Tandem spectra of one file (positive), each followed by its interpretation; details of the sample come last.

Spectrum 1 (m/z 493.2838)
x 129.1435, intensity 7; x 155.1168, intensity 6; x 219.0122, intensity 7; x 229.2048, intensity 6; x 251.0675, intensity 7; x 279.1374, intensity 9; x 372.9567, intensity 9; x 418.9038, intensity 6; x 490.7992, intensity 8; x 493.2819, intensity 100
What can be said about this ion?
Ion formula C28H37N4O4+; adduct and structure open. This scan alone may not settle the call. Eluted at 146 s.

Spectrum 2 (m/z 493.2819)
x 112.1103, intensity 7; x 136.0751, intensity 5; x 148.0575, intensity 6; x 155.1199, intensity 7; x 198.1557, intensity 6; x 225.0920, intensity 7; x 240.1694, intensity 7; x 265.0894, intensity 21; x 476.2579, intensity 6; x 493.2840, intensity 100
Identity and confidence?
Ion formula C28H37N4O4+; adduct and structure open. This scan alone may not settle the call. Eluted at 147 s.

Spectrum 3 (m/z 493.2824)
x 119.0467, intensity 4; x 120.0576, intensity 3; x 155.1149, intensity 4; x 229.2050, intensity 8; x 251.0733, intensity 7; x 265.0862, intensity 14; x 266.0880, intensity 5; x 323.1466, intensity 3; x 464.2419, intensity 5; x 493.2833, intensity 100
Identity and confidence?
[M+H]+ of C28H36N4O4; a weak lead is O=C1C2c3cc(ccc3OC2c2ccc(O)cc2)C2CC(O)=NCCCN1CCCCNCCCN2 or something close to it. This scan alone may not settle the call. Eluted at 149 s.
Structure candidates for C28H36N4O4 [M+H]+, most likely first: 0.38 O=C1C2c3cc(ccc3OC2c2ccc(O)cc2)C2CC(O)=NCCCN1CCCCNCCCN2 | 0.11 O=C1CC2NCCCNCCCCN(CCCN1)C(=O)C1c3c(cccc32)OC1c1ccc(O)cc1 | 0.05 O=C1CC2NCCCNCCCCN(CCCN1)C(=O)C=Cc1ccc(O)c(c1)Oc1ccc2cc1 | 0.46 something else
Peak assignments: 119.0467 = C3H7N2O3+ | 265.0862 = C17H13O3+ | 493.2833 = C28H37N4O4+ (precursor)

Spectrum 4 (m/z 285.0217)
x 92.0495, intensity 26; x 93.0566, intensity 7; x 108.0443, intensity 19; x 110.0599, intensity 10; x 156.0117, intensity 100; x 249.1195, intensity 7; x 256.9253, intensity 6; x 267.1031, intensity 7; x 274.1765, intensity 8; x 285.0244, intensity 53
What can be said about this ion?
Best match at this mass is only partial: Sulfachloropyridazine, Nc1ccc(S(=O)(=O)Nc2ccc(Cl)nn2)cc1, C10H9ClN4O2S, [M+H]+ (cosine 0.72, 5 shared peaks). Formula candidates: C10H10ClN4O2S+ 0.21. Eluted at 151 s.

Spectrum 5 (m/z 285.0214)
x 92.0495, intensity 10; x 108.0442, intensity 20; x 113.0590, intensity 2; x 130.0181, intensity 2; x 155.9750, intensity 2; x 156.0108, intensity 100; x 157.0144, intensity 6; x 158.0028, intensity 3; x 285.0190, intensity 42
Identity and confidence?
[M+H]+ of C10H9ClN4O2S, probably Sulfachloropyridazine, Nc1ccc(S(=O)(=O)Nc2ccc(Cl)nn2)cc1. Class: Benzene and substituted derivatives. Eluted at 153 s.
Structure candidates for C10H9ClN4O2S [M+H]+, most likely first: 0.88 Sulfachloropyridazine, Nc1ccc(S(=O)(=O)Nc2ccc(Cl)nn2)cc1 | 0.04 Sulfaclozine, Nc1ccc(S(=O)(=O)Nc2cncc(Cl)n2)cc1 | 0.08 something else
Peak assignments: 92.0495 = C6H6N+ | 108.0442 = C6H6NO+ | 156.0108 = C6H6NO2S+ | 285.0190 = C10H10ClN4O2S+ (precursor)

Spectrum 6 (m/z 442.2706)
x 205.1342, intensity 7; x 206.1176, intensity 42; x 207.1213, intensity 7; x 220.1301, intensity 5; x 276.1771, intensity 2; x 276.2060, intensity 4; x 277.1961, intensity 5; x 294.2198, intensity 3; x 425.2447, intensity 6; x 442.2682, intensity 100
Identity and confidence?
Likely formula C25H35N3O4 ([M+H]+, ion C25H36N3O4+). Class: Phenols. Eluted at 155 s.
Structure candidates for C25H35N3O4 [M+H]+, most likely first: 0.11 NCCCCN(CCCNC(=O)CCc1ccc(O)cc1)C(=O)CCc1ccc(O)cc1 (in silico) | 0.05 O=C(CCc1ccc(O)cc1)NCCCCNCCCNC(=O)CCc1ccc(O)cc1 (in silico) | 0.84 something else
Peak assignments: 205.1342 = C12H17N2O+ | 206.1176 = C12H16NO2+ | 220.1301 = C8H18N3O4+ | 276.1771 = C20H22N+ | 276.2060 = C16H26N3O+ | 277.1961 = C21H25+ | 425.2447 = C25H33N2O4+ | 442.2682 = C25H36N3O4+ (precursor)

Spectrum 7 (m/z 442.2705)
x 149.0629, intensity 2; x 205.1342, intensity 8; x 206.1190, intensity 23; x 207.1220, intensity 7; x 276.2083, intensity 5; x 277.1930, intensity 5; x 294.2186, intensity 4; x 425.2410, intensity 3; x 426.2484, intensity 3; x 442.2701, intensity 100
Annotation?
Likely formula C25H35N3O4 ([M+H]+, ion C25H36N3O4+). Class: Phenols. Eluted at 155 s.
Structure candidates for C25H35N3O4 [M+H]+, most likely first: 0.11 NCCCCN(CCCNC(=O)CCc1ccc(O)cc1)C(=O)CCc1ccc(O)cc1 (in silico) | 0.05 O=C(CCc1ccc(O)cc1)NCCCCNCCCNC(=O)CCc1ccc(O)cc1 (in silico) | 0.84 something else
Peak assignments: 205.1342 = C12H17N2O+ | 206.1190 = C12H16NO2+ | 276.2083 = C16H26N3O+ | 277.1930 = C16H25N2O2+ | 294.2186 = C16H28N3O2+ | 425.2410 = C25H33N2O4+ | 442.2701 = C25H36N3O4+ (precursor)

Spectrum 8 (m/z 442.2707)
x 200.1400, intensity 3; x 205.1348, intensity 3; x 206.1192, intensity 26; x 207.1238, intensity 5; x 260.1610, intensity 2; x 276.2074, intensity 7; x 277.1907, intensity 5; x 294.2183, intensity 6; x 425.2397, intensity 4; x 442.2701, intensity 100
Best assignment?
Tentative composition C25H36N3O4+. This scan alone may not settle the call. Eluted at 156 s.
Peak assignments: 200.1400 = C9H18N3O2+ | 205.1348 = C12H17N2O+ | 206.1192 = C12H16NO2+ | 260.1610 = C11H22N3O4+ | 276.2074 = C16H26N3O+ | 277.1907 = C16H25N2O2+ | 294.2183 = C16H28N3O2+ | 442.2701 = C25H36N3O4+ (precursor)

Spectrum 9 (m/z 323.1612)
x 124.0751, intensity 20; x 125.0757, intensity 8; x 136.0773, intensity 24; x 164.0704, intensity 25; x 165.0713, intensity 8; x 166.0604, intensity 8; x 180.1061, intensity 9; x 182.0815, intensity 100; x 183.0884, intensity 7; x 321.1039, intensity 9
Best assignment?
Tentative composition C16H23N2O5+. Eluted at 158 s.
Peak assignments: 124.0751 = C7H10NO+ | 136.0773 = C8H10NO+ | 164.0704 = C9H10NO2+ | 182.0815 = C9H12NO3+

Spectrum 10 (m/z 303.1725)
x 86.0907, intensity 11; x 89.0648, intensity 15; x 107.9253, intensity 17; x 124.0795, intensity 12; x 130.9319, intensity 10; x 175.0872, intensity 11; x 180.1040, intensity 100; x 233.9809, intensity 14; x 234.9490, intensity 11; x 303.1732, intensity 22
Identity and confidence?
Tentative composition C17H23N2O3+. This scan alone may not settle the call. Much of the strong signal is not assigned to this ion. Eluted at 159 s.

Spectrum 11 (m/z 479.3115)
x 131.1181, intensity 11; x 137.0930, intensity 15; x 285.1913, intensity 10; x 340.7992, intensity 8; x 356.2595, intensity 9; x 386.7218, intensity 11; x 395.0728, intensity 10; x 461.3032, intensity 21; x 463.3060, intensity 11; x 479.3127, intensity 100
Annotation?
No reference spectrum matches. Formula candidates: C24H44N2NaO6+ 0.10. Precursor loses H2O to 461.3032. Eluted at 167 s.

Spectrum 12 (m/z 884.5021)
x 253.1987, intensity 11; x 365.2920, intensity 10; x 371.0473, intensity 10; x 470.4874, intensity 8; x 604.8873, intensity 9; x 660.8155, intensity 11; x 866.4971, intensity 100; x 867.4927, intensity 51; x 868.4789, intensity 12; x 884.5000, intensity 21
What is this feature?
Tentative composition C45H74NO16+. Eluted at 175 s.
Peak assignments: 365.2920 = C19H41O6+ | 866.4971 = C45H72NO15+ | 884.5000 = C45H74NO16+ (precursor)

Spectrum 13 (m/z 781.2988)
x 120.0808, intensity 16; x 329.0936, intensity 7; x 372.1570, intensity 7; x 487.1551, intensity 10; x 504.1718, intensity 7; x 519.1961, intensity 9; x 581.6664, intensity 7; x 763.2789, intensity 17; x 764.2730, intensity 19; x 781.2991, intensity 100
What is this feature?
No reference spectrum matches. No confident formula. Precursor loses NH3 to 764.2730. Fragments with one fitting formula: 120.0808 C8H10N+. Possible markers: 120.0808 (phenylalanine immonium). Eluted at 193 s.

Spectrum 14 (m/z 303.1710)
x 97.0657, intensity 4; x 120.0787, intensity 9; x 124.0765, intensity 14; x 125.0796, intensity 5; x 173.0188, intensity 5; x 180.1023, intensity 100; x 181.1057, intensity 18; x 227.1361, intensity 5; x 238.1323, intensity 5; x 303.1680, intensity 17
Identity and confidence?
Tentative composition C17H23N2O3+. Eluted at 197 s.
Peak assignments: 97.0657 = C6H9O+ | 124.0765 = C7H10NO+ | 180.1023 = C10H14NO2+ | 303.1680 = C17H23N2O3+ (precursor)

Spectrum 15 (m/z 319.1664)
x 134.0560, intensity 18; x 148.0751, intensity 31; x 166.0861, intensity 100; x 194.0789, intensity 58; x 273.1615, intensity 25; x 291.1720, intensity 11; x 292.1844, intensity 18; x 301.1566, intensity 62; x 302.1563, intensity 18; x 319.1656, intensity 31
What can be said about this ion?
Likely formula C17H22N2O4 ([M+H]+, ion C17H23N2O4+). Eluted at 199 s.
Peak assignments: 148.0751 = C9H10NO+ | 166.0861 = C9H12NO2+ | 273.1615 = C16H21N2O2+ | 291.1720 = C16H23N2O3+ | 301.1566 = C17H21N2O3+ | 319.1656 = C17H23N2O4+ (precursor)

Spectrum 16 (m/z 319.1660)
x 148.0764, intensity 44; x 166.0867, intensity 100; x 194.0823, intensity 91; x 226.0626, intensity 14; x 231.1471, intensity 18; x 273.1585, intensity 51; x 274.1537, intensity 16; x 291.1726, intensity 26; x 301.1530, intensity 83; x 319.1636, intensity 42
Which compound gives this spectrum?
Likely formula C17H22N2O4 ([M+H]+, ion C17H23N2O4+). Eluted at 200 s.
Structure candidates for C17H22N2O4 [M+H]+, most likely first: 0.23 CCc1c(Cc2[nH]c(C(=O)O)c(C)c2CC)[nH]c(C(=O)O)c1C | 0.77 something else
Peak assignments: 148.0764 = C9H10NO+ | 166.0867 = C9H12NO2+ | 194.0823 = C10H12NO3+ | 273.1585 = C16H21N2O2+ | 291.1726 = C16H23N2O3+ | 301.1530 = C17H21N2O3+ | 319.1636 = C17H23N2O4+ (precursor)

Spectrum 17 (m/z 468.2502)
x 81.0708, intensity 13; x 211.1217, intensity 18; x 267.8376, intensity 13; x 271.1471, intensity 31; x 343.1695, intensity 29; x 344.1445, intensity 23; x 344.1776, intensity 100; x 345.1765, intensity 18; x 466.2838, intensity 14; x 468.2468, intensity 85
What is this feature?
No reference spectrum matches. Formula candidates: C26H34N3O5+ 0.09. Fragments with one fitting formula: 81.0708 C6H9+. Eluted at 201 s.

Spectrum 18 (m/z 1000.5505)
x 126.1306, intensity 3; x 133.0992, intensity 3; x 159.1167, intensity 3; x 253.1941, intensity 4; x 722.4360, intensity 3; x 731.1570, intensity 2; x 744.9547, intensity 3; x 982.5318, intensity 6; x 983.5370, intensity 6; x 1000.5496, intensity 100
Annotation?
Tentative composition C50H82NO19+. Eluted at 203 s.

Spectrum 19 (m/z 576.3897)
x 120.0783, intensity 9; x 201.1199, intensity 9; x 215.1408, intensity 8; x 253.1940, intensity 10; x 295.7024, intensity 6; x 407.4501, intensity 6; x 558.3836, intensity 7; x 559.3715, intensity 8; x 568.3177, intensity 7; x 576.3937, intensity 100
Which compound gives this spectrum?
Tentative composition C33H54NO7+. Eluted at 205 s.

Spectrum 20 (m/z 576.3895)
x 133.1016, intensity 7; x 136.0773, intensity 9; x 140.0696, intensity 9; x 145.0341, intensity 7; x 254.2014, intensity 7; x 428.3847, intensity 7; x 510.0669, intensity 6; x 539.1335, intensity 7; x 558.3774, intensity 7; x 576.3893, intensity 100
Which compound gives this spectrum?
Tentative composition C33H54NO7+. This scan alone may not settle the call. Eluted at 208 s.

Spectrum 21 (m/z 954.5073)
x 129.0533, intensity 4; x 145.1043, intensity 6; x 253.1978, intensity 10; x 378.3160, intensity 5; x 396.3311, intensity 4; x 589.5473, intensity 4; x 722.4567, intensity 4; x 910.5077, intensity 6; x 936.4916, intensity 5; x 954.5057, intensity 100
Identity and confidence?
Likely formula C48H75NO18 ([M+H]+, ion C48H76NO18+). Class: Steroids and steroid derivatives. This scan alone may not settle the call. Eluted at 212 s.
Peak assignments: 253.1978 = C19H25+ | 378.3160 = C27H40N+ | 722.4567 = C32H68NO16+ | 936.4916 = C48H74NO17+ | 954.5057 = C48H76NO18+ (precursor)

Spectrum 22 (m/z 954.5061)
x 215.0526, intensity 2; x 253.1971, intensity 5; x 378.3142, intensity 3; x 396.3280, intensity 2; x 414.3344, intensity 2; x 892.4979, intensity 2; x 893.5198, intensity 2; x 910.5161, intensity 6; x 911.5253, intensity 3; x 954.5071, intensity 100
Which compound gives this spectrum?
Likely formula C48H75NO18 ([M+H]+, ion C48H76NO18+). This scan alone may not settle the call. Eluted at 214 s.
Peak assignments: 253.1971 = C19H25+ | 378.3142 = C27H40N+ | 396.3280 = C27H42NO+ | 910.5161 = C47H76NO16+ | 954.5071 = C48H76NO18+ (precursor)

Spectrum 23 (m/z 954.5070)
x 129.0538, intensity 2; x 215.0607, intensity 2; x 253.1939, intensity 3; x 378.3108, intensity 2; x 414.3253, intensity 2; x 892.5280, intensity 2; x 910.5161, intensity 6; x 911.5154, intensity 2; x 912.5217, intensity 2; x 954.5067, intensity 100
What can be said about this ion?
Likely formula C48H75NO18 ([M+H]+, ion C48H76NO18+). Class: Steroids and steroid derivatives. This scan alone may not settle the call. Eluted at 215 s.
Peak assignments: 129.0538 = C6H9O3+ | 253.1939 = C19H25+ | 414.3253 = C23H44NO5+ | 910.5161 = C47H76NO16+ | 954.5067 = C48H76NO18+ (precursor)

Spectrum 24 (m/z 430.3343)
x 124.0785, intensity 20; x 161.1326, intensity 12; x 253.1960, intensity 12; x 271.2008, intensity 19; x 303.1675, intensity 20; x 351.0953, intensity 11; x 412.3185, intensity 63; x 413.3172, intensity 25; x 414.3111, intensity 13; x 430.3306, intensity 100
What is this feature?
Tentative composition C27H44NO3+. Eluted at 217 s.

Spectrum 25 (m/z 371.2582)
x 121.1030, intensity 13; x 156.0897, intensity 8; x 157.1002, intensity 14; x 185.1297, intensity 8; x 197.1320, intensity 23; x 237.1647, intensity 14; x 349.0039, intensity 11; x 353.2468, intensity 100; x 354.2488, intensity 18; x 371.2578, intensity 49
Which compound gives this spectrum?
Tentative composition C24H35O3+. Eluted at 218 s.
Peak assignments: 157.1002 = C12H13+ | 197.1320 = C15H17+ | 237.1647 = C18H21+ | 353.2468 = C24H33O2+ | 371.2578 = C24H35O3+ (precursor)

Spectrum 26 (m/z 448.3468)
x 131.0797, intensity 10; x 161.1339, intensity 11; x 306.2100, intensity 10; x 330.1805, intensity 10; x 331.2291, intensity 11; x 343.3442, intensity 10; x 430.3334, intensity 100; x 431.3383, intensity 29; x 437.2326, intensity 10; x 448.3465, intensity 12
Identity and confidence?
Ion formula C27H46NO4+; adduct and structure open. Class: Steroids and steroid derivatives. This scan alone may not settle the call. Eluted at 220 s.
Peak assignments: 161.1339 = C12H17+ | 331.2291 = C21H31O3+ | 430.3334 = C27H44NO3+ | 448.3465 = C27H46NO4+ (precursor)

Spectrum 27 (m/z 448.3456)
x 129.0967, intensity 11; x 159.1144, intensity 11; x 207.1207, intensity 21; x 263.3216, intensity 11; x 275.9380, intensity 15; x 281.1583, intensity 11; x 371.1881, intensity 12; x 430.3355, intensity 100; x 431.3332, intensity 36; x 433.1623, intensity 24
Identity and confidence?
Ion formula C27H46NO4+; adduct and structure open. This scan alone may not settle the call. Much of the strong signal is not assigned to this ion. Eluted at 220 s.

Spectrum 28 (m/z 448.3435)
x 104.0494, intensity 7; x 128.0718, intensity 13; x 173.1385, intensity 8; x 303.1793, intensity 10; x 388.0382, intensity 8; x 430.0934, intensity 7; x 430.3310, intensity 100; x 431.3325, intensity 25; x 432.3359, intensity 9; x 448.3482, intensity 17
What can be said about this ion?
Tentative composition C27H46NO4+. Eluted at 221 s.
Peak assignments: 104.0494 = C7H6N+ | 128.0718 = C6H10NO2+ | 430.3310 = C27H44NO3+ | 448.3482 = C27H46NO4+ (precursor)

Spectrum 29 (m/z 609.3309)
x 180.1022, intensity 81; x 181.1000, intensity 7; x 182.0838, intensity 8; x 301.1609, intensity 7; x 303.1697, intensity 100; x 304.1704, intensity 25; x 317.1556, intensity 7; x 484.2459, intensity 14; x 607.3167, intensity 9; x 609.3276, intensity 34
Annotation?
Tentative composition C33H45N4O7+. This scan alone may not settle the call. Eluted at 230 s.
Peak assignments: 180.1022 = C10H14NO2+ | 181.1000 = C14H13+ | 301.1609 = C22H21O+ | 303.1697 = C17H23N2O3+ | 317.1556 = C22H21O2+ | 609.3276 = C33H45N4O7+ (precursor)

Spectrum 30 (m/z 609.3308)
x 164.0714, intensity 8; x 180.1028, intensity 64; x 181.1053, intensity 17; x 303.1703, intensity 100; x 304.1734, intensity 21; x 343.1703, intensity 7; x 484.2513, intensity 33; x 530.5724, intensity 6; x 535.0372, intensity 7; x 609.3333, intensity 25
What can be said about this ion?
Likely formula C33H44N4O7 ([M+H]+, ion C33H45N4O7+). Class: Tetrapyrroles and derivatives. This scan alone may not settle the call. Eluted at 231 s.
Structure candidates for C33H44N4O7 [M+H]+, most likely first: 0.25 CCC1=C(C)C(Cc2[nH]c(Cc3[nH]c(CC4NC(=O)C(C)=C4CCO)c(C)c3CCC(=O)O)c(CCC(=O)O)c2C)NC1=O | 0.03 CC=C1C(=O)NC(Cc2[nH]c(Cc3[nH]c(=CC4NC(=O)C(C)C4CC)c(=CO)c3CCC(=O)O)c(CCC(=O)O)c2C)C1C | 0.03 CCC1C(=O)NC(Cc2[nH]c(Cc3[nH]c(C=C4NC(=O)C(C)C4CC)c(C)c3CCC(=O)O)c(CCC(=O)O)c2C)C1=CO | 0.69 something else
Peak assignments: 164.0714 = C9H10NO2+ | 180.1028 = C10H14NO2+ | 303.1703 = C17H23N2O3+ | 343.1703 = C24H23O2+ | 484.2513 = C31H34NO4+ | 609.3333 = C33H45N4O7+ (precursor)

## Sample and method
Sample origin: Homo sapiens
Instrument: impact
Study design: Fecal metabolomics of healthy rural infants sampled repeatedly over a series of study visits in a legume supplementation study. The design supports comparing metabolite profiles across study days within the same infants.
Material: feces
Extract: ethanol-water (9:1)
Method: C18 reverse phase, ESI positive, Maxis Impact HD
Time: day 24
Clinical group: healthy
Title: Malawi Legume Study
Keywords: Stool, metabolomics
